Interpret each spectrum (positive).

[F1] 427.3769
101.0596 <59.7> (C5H9O2+); 102.0423 <2.8>; 111.0439 <100.0> (C6H7O2+); 128.9543 <4.1>; 129.0543 <53.9> (C6H9O3+); 146.0690 <3.0>; 147.0654 <7.0> (C6H11O4+); 166.8990 <2.6>; 182.0114 <2.7>; 215.2719 <3.2>; 305.8981 <2.6>; 362.4357 <3.0>; 408.0950 <2.6>
Annotation: Likely formula C26H50O4 ([M+H]+, ion C26H51O4+). Elutes at 5.3 min.
Structure candidates for C26H50O4 [M+H]+, most likely first: bis(8-methylnonyl) hexanedioate, CC(C)CCCCCCCOC(=O)CCCCC(=O)OCCCCCCCC(C)C: 0.21 | didecyl hexanedioate, CCCCCCCCCCOC(=O)CCCCC(=O)OCCCCCCCCCC: 0.08 | bis(5-methyl-2-propan-2-ylhexyl) hexanedioate, CC(C)CCC(COC(=O)CCCCC(=O)OCC(CCC(C)C)C(C)C)C(C)C: 0.03 | not listed: 0.68

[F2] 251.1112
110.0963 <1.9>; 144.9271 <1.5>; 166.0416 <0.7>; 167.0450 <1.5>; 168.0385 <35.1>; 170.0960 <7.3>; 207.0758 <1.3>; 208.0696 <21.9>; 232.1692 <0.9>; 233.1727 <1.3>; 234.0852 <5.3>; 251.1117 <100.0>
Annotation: Precursor loses NH3 to 234.0852. Elutes at 5.9 min.

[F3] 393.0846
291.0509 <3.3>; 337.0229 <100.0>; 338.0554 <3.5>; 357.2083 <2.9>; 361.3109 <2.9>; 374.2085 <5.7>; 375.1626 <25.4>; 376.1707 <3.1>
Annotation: Precursor loses C4H8 to 337.0229. Candidate ion formulas, none certain: C16H17N4O6S+ (38% of fragment height). Elutes at 6.4 min.

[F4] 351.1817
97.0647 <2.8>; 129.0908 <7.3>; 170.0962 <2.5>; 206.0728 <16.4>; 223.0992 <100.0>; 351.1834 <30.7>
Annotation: Low-mass fragments fit 129.0908 C7H13O2+. Candidate ion formulas, none certain: C19H28ClN2O2+ (100% of fragment height). Elutes at 6.7 min.

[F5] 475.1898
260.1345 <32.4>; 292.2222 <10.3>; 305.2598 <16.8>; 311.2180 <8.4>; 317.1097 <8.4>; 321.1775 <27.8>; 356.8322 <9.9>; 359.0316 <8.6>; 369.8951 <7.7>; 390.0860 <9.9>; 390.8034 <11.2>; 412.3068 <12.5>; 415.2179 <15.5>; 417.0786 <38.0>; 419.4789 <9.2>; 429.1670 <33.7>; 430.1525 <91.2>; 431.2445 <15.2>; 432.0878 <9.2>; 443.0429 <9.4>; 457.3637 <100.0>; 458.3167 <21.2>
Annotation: Best ion formula, uncertain: C26H33Cl2N2O2+. Another ion of the same compound would help confirm this. Some main peaks are unassigned, so the spectrum may be mixed. Elutes at 6.7 min.

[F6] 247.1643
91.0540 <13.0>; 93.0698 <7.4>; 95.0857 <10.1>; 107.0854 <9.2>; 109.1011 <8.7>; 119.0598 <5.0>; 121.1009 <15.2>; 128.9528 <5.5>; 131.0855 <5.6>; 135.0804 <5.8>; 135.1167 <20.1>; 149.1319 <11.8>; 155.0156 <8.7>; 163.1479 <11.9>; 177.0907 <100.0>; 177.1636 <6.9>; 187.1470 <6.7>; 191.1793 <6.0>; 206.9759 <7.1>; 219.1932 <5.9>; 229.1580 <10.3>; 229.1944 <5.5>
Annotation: Low-mass fragments fit 149.1319 C11H17+, 109.1011 C8H13+, 95.0857 C7H11+. Elutes at 7.8 min.

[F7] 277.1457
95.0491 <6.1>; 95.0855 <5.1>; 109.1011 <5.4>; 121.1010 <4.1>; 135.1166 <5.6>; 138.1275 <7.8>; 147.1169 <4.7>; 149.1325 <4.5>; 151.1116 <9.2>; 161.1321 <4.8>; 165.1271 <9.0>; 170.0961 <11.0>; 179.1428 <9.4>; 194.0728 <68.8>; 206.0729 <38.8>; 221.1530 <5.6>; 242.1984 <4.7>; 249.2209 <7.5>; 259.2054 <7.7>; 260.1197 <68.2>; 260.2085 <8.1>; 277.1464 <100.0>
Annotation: Precursor loses NH3 to 260.1197. Candidate ion formulas, none certain: C16H22ClN2+ (63% of fragment height). The first would be C16H21ClN2 as [M+H]+. Under C16H22ClN2+: main product ions: 260.1197 C16H19ClN+, 206.0729 C12H13ClN+, 194.0728 C11H13ClN+, 170.0961 C12H12N+, 161.1321 C12H17+, 149.1325 C11H17+, 147.1169 C11H15+, 138.1275 C9H16N+, 135.1166 C10H15+, 121.1010 C9H13+, 109.1011 C8H13+, 95.0855 C7H11+. Elutes at 8.2 min.

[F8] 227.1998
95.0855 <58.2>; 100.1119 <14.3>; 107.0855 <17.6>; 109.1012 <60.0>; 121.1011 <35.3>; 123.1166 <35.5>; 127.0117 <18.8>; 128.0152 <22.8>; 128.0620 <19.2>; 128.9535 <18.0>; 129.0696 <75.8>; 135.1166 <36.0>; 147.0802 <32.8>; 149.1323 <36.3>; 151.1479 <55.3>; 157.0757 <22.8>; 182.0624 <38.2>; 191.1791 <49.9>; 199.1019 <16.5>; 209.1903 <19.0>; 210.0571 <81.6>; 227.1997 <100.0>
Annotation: Likely formula C14H26O2 ([M+H]+, ion C14H27O2+). Elutes at 9.0 min.

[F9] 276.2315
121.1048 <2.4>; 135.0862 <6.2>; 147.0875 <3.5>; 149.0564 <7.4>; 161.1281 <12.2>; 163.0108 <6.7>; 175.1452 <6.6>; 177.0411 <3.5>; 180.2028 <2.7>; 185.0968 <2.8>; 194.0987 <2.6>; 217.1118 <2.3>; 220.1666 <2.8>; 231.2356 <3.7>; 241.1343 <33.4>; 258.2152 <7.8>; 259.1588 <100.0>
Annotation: Composition C18H30NO+; not identified further. A better scan would help confirm this. Some main peaks are unassigned, so the spectrum may be mixed. Elutes at 9.4 min.

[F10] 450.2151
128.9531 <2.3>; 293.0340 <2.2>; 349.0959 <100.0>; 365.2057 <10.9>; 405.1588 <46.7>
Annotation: Precursor loses C2H7N to 405.1588. Elutes at 12.0 min.

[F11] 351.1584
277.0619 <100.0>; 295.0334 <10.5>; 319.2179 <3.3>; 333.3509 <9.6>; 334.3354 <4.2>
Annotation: Candidate ion formulas, none certain: C23H19N4+ (43% of fragment height). Elutes at 12.5 min.

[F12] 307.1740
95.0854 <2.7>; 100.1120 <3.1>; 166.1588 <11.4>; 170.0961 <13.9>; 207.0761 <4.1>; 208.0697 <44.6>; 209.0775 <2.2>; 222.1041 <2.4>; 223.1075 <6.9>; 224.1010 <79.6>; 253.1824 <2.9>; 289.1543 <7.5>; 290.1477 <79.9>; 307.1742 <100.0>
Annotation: Precursor loses NH3 to 290.1477. Candidate ion formulas, none certain: C13H24N4NaO3+ (82% of fragment height). Elutes at 13.5 min.

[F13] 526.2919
133.0499 <2.5>; 181.0112 <4.3>; 329.1946 <2.2>; 385.2971 <100.0> (C25H39NO2+•); 386.1251 <10.3>; 467.3251 <26.2>; 508.4498 <11.6>; 509.4857 <3.5>; 511.2360 <4.4>
Annotation: Tentatively the lipid LPE 22:6 (C27H44NO7P, [M+H]+). A better scan would help confirm this. Elutes at 14.8 min.

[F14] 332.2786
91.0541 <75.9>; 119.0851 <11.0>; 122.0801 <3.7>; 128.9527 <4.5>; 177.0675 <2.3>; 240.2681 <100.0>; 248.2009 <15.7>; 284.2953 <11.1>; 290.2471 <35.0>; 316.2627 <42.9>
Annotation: Low-mass fragments fit 119.0851 C9H11+, 91.0541 C7H7+. Possible markers: 91.0541 (benzyl or tropylium). Elutes at 17.5 min.

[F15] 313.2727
95.0854 <14.0> (C7H11+); 97.1011 <4.0> (C7H13+); 103.0751 <1.4> (C5H11O2+); 109.1010 <12.7> (C8H13+); 110.1040 <1.8>; 111.0436 <0.9> (C6H7O2+); 111.1166 <1.0> (C8H15+); 123.1166 <5.5> (C9H15+ (C10H22O3 lost)); 124.1196 <1.0>; 129.0545 <1.0> (C6H9O3+ (C13H28 lost)); 137.1319 <2.4> (C10H17+ (C9H20O3 lost)); 155.1062 <4.0> (C9H15O2+ (C10H22O lost)); 156.1096 <3.4>; 172.1330 <1.7>; 173.1166 <1.3> (C9H17O3+ (C10H20 lost)); 174.1194 <0.9>; 221.2266 <0.9> (C16H29+ (C3H8O3 lost)); 239.2364 <4.3> (C16H31O+ (C3H6O2 lost)); 257.2469 <13.3> (C16H33O2+ (C3H4O lost)); 271.1650 <1.0>; 295.2455 <6.0>; 313.2733 <100.0> (precursor)
Annotation: Probably MG 16:0, C19H38O4, as [M+H-H2O]+. Elutes at 18.0 min.

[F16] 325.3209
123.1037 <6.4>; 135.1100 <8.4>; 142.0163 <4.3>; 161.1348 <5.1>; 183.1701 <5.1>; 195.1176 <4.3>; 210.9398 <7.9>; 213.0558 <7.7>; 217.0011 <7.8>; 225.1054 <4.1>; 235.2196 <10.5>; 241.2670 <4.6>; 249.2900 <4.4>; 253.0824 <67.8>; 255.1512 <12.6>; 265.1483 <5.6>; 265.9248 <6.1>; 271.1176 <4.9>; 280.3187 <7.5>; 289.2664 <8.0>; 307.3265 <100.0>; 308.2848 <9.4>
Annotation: Best ion formula, uncertain: C20H41N2O+. A better scan would help confirm this. Some main peaks are unassigned, so the spectrum may be mixed. Elutes at 19.5 min.

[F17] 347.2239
142.1589 <4.6> (C9H20N+); 170.0963 <14.3> (C12H12N+ (C9H20ClN lost)); 206.0730 <47.3> (C12H13ClN+ (C9H19N lost)); 207.0807 <2.5>; 208.2057 <11.7> (C14H26N+ (C7H6ClN lost)); 264.1512 <89.2> (C16H23ClN+ (C5H9N lost)); 295.2292 <2.4>; 330.1981 <85.2> (C21H29ClN+ (NH3 lost)); 347.2246 <100.0> (precursor)
Annotation: Best ion formula, uncertain: C21H32ClN2+. Elutes at 19.5 min.

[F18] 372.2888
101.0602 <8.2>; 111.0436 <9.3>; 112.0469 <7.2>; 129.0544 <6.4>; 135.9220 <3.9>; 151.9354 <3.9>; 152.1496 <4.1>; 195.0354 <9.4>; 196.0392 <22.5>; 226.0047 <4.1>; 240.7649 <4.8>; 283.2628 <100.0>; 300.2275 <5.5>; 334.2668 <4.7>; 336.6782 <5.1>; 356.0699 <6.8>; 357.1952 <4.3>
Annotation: Candidate ion formulas, none certain: C24H38NO2+ (41% of fragment height). The first would be C24H37NO2 as [M+H]+. Under C24H38NO2+: peaks explained: 283.2628 C18H35O2+, 111.0436 C6H7O2+, 101.0602 C5H9O2+. Elutes at 20.4 min.

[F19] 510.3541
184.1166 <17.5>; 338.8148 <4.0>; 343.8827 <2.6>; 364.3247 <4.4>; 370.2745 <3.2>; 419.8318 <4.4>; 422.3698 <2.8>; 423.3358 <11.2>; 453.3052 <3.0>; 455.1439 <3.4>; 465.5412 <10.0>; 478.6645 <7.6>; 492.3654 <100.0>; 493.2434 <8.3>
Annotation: Best ion formula, uncertain: C25H53NO7P+. Some main peaks are unassigned, so the spectrum may be mixed. Elutes at 21.1 min.

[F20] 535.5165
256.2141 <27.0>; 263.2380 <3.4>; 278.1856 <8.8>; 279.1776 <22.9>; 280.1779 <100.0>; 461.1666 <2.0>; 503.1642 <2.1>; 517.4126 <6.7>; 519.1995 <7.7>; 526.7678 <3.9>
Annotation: Best ion formula, uncertain: C34H67N2O2+. A better scan would help confirm this. Some main peaks are unassigned, so the spectrum may be mixed. Elutes at 23.3 min.

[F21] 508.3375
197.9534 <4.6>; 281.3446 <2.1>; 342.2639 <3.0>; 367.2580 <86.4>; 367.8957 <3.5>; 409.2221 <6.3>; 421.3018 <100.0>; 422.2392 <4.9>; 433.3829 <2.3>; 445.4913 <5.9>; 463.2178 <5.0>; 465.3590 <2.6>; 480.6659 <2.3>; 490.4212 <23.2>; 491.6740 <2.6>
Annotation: Best ion formula, uncertain: C25H51NO7P+. A better scan would help confirm this. Elutes at 23.7 min.

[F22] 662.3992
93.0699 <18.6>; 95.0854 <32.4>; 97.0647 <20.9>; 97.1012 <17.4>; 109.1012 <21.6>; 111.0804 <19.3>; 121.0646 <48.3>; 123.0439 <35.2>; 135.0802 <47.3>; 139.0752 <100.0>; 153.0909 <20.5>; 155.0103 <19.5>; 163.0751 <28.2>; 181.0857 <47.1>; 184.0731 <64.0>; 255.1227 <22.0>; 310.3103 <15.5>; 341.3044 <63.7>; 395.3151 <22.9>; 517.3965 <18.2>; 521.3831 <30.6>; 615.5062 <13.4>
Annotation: Precursor loses C2H8NO4P to 521.3831. Low-mass fragments fit 135.0802 C9H11O+, 123.0439 C7H7O2+, 121.0646 C8H9O+, 111.0804 C7H11O+, 109.1012 C8H13+, 97.1012 C7H13+, 97.0647 C6H9O+, 95.0854 C7H11+, 93.0699 C7H9+. Candidate ion formulas, none certain: C33H61NO10P+ (100% of fragment height). Elutes at 23.7 min.

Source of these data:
Sample origin: Mus musculus
Acquired on: LTQ Orbitrap Velos
Extract: MPLEx chloroform/methanol, lipid phase
Time: 1 days
Treatment: wild-type West Nile virus
Material: brain cortex
Strain: C57BL/6J
Method: LC-MS/MS lipidomics, positive mode, C18 150 mm
Dataset: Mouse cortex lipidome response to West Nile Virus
